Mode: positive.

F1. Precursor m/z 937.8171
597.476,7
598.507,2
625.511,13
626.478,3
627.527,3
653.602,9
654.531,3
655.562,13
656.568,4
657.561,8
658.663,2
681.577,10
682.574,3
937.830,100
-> Best ion formula, uncertain: C59H110NaO6+. This scan alone may not settle the call. It comes off at 29.3 min.

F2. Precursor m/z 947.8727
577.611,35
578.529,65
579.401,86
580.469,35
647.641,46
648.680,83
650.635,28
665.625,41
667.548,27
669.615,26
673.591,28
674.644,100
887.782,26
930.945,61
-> Best ion formula, uncertain: C59H115N2O6+. This scan alone may not settle the call. It comes off at 29.4 min.

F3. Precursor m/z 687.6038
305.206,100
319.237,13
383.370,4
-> Best ion formula, uncertain: C46H80NaO2+. This scan alone may not settle the call. Much of the strong signal is not assigned to this ion. It comes off at 29.5 min.

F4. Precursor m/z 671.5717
109.101,2
135.117,3
147.117,4 "C11H15+"
149.133,3
161.133,4 "C12H17+"
175.148,2
303.229,89 "C18H32NaO2+"
369.351,13 "C27H45+"
671.573,100 "C45H76NaO2+ precursor"
-> A weak lead: CE 18:2, C45H76O2, [M+Na]+. It comes off at 29.5 min.

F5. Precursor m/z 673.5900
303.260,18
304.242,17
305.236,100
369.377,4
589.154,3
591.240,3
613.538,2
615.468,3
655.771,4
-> Ion formula C45H78NaO2+; adduct and structure open. This scan alone may not settle the call. Much of the strong signal is not assigned to this ion. It comes off at 29.6 min.

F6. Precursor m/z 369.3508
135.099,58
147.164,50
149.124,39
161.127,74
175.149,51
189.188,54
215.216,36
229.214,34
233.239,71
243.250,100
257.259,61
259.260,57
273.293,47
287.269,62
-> Best ion formula, uncertain: C27H45+. This scan alone may not settle the call. Much of the strong signal is not assigned to this ion. It comes off at 29.7 min.

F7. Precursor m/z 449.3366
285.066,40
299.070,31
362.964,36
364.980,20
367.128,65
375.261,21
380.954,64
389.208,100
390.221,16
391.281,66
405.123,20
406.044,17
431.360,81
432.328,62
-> Best ion formula, uncertain: C26H45N2O4+. This scan alone may not settle the call. Much of the strong signal is not assigned to this ion. It comes off at 29.8 min.

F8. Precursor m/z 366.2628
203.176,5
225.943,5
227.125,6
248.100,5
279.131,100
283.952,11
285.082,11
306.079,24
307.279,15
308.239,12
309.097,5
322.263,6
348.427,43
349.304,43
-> Best ion formula, uncertain: C21H36NO4+. This scan alone may not settle the call. Much of the strong signal is not assigned to this ion. It comes off at 29.8 min.

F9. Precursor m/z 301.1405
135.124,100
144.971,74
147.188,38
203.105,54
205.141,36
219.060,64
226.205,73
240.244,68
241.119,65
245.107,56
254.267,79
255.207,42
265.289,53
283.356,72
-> Best ion formula, uncertain: C16H22NaO4+. It comes off at 30.0 min.

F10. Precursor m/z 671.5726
95.085,3
109.101,4 "C8H13+"
121.101,3
123.117,3
135.117,7 "C10H15+"
147.117,9 "C11H15+"
149.133,6 "C11H17+"
161.133,12 "C12H17+"
175.148,5 "C13H19+"
243.210,3
259.242,3
303.229,100 "C18H32NaO2+"
369.351,23 "C27H45+"
671.573,60 "C45H76NaO2+ precursor"
-> A weak lead: CE 18:2, C45H76O2, [M+Na]+. It comes off at 30.1 min.

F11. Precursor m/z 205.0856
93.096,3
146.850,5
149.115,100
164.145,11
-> Best ion formula, uncertain: C12H13O3+. This scan alone may not settle the call. Much of the strong signal is not assigned to this ion. It comes off at 30.1 min.

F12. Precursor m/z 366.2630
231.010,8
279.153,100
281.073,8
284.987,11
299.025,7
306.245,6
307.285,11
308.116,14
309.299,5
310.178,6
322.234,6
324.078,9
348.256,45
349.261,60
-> Best ion formula, uncertain: C21H36NO4+. Much of the strong signal is not assigned to this ion. It comes off at 30.4 min.

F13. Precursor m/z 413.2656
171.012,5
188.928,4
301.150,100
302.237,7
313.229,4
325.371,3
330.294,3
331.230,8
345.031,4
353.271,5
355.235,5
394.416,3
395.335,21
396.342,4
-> Best ion formula, uncertain: C24H38NaO4+. This scan alone may not settle the call. It comes off at 30.5 min.

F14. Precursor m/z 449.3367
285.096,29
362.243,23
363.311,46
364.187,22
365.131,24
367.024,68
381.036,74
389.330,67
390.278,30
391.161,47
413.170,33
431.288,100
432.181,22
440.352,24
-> Best ion formula, uncertain: C26H45N2O4+. This scan alone may not settle the call. Much of the strong signal is not assigned to this ion. It comes off at 30.6 min.

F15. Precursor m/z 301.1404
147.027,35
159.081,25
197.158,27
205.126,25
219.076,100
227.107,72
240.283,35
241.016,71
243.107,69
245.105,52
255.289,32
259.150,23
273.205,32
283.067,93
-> Best ion formula, uncertain: C16H22NaO4+. This scan alone may not settle the call. Much of the strong signal is not assigned to this ion. It comes off at 30.6 min.

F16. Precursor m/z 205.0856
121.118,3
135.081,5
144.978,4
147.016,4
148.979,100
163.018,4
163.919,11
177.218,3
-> Best ion formula, uncertain: C12H13O3+. This scan alone may not settle the call. Much of the strong signal is not assigned to this ion. It comes off at 30.7 min.

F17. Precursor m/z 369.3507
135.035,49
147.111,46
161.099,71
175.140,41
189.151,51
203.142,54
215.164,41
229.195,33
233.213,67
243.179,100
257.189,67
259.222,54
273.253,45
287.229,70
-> Ion formula C27H45+; adduct and structure open. This scan alone may not settle the call. Much of the strong signal is not assigned to this ion. It comes off at 30.7 min.

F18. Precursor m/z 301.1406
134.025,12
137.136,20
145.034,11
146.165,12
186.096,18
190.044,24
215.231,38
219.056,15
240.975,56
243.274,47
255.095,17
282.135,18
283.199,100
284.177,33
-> Best ion formula, uncertain: C16H22NaO4+. This scan alone may not settle the call. It comes off at 31.1 min.

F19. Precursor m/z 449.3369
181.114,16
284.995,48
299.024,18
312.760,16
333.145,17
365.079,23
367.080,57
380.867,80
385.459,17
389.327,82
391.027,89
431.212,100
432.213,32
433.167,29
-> Best ion formula, uncertain: C26H45N2O4+. This scan alone may not settle the call. Much of the strong signal is not assigned to this ion. It comes off at 31.2 min.

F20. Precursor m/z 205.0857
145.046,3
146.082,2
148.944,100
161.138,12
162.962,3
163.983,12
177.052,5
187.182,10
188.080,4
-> Best ion formula, uncertain: C12H13O3+. This scan alone may not settle the call. Much of the strong signal is not assigned to this ion. It comes off at 31.6 min.

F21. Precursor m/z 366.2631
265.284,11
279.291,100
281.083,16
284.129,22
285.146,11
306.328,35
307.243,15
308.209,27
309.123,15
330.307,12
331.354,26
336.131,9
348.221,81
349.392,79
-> Best ion formula, uncertain: C21H36NO4+. Much of the strong signal is not assigned to this ion. It comes off at 31.7 min.

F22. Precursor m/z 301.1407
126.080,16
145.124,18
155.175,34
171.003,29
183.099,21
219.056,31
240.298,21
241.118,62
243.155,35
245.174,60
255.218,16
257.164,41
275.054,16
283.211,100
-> Best ion formula, uncertain: C16H22NaO4+. This scan alone may not settle the call. It comes off at 31.9 min.

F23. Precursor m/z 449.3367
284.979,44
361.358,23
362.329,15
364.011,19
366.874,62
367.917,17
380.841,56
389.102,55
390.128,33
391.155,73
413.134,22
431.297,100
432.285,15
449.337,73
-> Best ion formula, uncertain: C26H45N2O4+. This scan alone may not settle the call. Much of the strong signal is not assigned to this ion. It comes off at 32.0 min.

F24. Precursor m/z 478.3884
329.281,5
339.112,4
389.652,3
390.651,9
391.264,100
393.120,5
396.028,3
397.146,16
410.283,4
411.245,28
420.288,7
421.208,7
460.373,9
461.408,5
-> Best ion formula, uncertain: C29H52NO4+. This scan alone may not settle the call. Much of the strong signal is not assigned to this ion. It comes off at 32.1 min.

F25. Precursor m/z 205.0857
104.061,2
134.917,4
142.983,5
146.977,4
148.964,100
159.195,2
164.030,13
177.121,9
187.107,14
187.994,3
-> Best ion formula, uncertain: C12H13O3+. This scan alone may not settle the call. Much of the strong signal is not assigned to this ion. It comes off at 32.3 min.

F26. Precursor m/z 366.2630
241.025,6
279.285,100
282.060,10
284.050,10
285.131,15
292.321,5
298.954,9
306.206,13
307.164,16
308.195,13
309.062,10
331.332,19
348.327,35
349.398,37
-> Best ion formula, uncertain: C21H36NO4+. This scan alone may not settle the call. Much of the strong signal is not assigned to this ion. It comes off at 32.4 min.

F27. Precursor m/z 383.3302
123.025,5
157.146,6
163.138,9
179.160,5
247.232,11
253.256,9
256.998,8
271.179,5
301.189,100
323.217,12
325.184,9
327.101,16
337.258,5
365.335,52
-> Best ion formula, uncertain: C27H43O+. This scan alone may not settle the call. Much of the strong signal is not assigned to this ion. It comes off at 32.4 min.

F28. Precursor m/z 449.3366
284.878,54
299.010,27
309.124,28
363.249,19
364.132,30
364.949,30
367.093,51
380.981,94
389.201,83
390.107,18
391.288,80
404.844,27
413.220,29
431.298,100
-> Best ion formula, uncertain: C26H45N2O4+. This scan alone may not settle the call. Much of the strong signal is not assigned to this ion. It comes off at 32.5 min.

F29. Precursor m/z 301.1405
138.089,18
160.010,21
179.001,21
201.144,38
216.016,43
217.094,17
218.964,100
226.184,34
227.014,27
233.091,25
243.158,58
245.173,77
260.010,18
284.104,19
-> Best ion formula, uncertain: C16H22NaO4+. This scan alone may not settle the call. It comes off at 32.6 min.

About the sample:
Source: Homo sapiens
MS platform: LTQ Velos ETD
Sample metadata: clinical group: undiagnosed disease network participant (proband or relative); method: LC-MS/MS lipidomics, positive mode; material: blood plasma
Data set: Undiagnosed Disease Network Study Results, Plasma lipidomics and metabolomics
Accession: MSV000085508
